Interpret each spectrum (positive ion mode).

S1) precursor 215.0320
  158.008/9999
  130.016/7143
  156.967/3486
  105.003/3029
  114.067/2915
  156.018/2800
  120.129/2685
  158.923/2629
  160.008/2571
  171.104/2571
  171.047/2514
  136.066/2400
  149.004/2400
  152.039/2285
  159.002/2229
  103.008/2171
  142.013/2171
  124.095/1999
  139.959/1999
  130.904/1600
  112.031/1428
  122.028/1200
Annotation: Best ion formula, uncertain: C7H8ClN4O2+. Some main peaks are unassigned, so the spectrum may be mixed. Observed at 187 s.

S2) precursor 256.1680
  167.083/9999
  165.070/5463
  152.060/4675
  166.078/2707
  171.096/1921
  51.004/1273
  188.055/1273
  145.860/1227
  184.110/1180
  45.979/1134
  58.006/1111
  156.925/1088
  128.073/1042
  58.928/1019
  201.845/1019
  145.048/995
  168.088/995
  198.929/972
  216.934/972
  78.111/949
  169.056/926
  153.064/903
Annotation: Best ion formula, uncertain: C17H22NO+. Likely class: Benzene and substituted derivatives. Observed at 213 s.
Peak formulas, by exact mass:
- m/z 184.110 C13H14N+ (C4H8O lost)
- m/z 167.083 C13H11+ (C4H11NO lost)

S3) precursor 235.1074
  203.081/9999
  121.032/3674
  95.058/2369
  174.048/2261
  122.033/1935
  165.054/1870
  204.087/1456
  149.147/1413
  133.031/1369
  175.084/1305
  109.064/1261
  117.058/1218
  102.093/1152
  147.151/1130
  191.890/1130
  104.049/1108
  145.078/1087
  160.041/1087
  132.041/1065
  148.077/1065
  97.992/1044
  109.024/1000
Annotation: Tentatively 2-Methoxyidazoxan, COC1(C2=NCCN2)COc2ccccc2O1 (C12H14N2O3, [M+H]+). Observed at 174 s.

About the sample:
Mass spectrometer: maXis
Dose: 10 µM
Extract: methanol
Run type: standard
Data set: NIH Pharmacologically Active Library
